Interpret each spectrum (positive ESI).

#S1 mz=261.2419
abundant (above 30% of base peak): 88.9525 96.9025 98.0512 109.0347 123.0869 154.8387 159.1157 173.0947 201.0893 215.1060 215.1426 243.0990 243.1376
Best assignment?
Best ion formula, uncertain: C15H33O3+. This spectrum alone may not be enough to confirm it. RT 1.7 min.

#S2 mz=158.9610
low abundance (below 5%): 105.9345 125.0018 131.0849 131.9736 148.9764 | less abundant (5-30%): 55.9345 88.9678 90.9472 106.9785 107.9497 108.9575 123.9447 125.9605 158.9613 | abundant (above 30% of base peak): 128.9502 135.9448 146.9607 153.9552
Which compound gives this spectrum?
Reads as inorganic or metal-containing ion. RT 1.7 min.

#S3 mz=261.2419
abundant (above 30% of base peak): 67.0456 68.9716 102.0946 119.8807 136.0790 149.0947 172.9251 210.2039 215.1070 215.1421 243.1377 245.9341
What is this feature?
Best ion formula, uncertain: C15H33O3+. This spectrum alone may not be enough to confirm it. RT 1.7 min.

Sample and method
Source given for the study: environmental samples
Mass spectrometer: Q Exactive
Study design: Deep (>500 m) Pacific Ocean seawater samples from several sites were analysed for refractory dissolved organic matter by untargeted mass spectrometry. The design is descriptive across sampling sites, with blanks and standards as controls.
Run details: setting: Eastern Tropical North Pacific, deep water (>500 m); material: deep seawater dissolved organic matter
Study: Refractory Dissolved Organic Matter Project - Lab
